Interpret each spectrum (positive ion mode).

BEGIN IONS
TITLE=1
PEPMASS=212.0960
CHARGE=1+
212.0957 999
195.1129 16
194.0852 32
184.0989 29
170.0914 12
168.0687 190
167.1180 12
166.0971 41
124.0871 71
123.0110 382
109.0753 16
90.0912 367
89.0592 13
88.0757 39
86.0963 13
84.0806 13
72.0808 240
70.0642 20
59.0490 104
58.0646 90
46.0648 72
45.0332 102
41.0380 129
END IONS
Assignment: Ion formula C7H18NO4S+; adduct and structure open. Class: Organic sulfonic acids and derivatives. (p = 1.00). Eluted at 7.5 min.
Possible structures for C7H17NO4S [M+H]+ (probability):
- 30% C[N+](C)(CCO)CCCS(=O)(=O)[O-]
- 70% none of these

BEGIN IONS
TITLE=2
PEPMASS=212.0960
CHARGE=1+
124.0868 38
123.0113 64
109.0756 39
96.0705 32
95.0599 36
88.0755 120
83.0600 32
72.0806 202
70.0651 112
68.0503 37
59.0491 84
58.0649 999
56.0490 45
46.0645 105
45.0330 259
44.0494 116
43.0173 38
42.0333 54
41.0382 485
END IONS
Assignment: Likely C[N+](C)(CCO)CCCS(=O)(=O)[O-] (C7H18NO4S, [M]+). Class: Organic sulfonic acids and derivatives. (p = 0.81). Eluted at 7.5 min.
Possible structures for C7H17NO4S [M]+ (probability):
- 81% C[N+](C)(CCO)CCCS(=O)(=O)[O-]
- 19% none of these

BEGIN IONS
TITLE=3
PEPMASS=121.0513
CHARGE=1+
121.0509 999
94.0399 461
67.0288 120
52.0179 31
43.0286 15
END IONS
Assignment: Mass differences fit HCN to 94.0399. Likely Purine, c1ncc2nc[nH]c2n1 (C5H4N4, [M+H]+). (p = 0.86). Eluted at 7.6 min.
Possible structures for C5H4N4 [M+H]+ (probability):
- 86% Purine, c1ncc2nc[nH]c2n1
- 14% none of these

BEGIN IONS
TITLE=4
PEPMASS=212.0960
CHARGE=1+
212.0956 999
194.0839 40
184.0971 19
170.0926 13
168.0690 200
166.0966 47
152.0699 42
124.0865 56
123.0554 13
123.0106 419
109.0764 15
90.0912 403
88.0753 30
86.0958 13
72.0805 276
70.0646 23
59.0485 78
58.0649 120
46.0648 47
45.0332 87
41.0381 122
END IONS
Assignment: Ion formula C7H18NO4S+; adduct and structure open. Class: Organic sulfonic acids and derivatives. (p = 1.00). Eluted at 7.6 min.
Possible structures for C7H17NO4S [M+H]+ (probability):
- 30% C[N+](C)(CCO)CCCS(=O)(=O)[O-]
- 70% none of these

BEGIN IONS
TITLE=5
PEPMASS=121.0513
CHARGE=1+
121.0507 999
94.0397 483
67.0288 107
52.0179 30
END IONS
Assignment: Mass differences fit HCN to 94.0397. Likely Purine, c1ncc2nc[nH]c2n1 (C5H4N4, [M+H]+). (p = 0.86). Eluted at 7.7 min.
Possible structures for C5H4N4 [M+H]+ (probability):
- 86% Purine, c1ncc2nc[nH]c2n1
- 14% none of these

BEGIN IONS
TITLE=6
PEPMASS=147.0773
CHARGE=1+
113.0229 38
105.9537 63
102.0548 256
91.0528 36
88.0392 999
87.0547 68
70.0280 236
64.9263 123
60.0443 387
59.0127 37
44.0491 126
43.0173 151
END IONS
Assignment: Mass differences fit CH3NO to 102.0548. Best ion formula, uncertain: C5H11N2O3+. A better scan would help confirm this. (p = 0.76). Eluted at 7.7 min.

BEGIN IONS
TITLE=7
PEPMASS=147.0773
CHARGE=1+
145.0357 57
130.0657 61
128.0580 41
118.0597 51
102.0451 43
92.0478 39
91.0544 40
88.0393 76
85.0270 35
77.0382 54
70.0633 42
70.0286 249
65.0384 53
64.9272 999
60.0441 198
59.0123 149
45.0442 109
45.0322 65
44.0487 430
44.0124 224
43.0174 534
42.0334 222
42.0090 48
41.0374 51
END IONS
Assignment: Ion C5H11N2O3+, likely [M+H]+ of C5H10N2O3; structure open. (p = 0.73). Eluted at 7.7 min.

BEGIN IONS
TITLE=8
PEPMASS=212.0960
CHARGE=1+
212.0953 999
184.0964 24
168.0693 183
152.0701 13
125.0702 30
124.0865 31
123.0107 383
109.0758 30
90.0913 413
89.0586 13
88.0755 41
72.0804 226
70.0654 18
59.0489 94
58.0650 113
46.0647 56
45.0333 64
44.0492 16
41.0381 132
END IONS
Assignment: Ion formula C7H18NO4S+; adduct and structure open. Class: Organic sulfonic acids and derivatives. (p = 1.00). Eluted at 8.1 min.
Possible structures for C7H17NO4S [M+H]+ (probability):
- 30% C[N+](C)(CCO)CCCS(=O)(=O)[O-]
- 70% none of these

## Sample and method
Source: Mus musculus
MS platform: Agilent 6545 series quadrupole
Run details: mouse group: C; material: feces; strain: C57BL/6; treatment: naive, no treatment; time: day 0
Data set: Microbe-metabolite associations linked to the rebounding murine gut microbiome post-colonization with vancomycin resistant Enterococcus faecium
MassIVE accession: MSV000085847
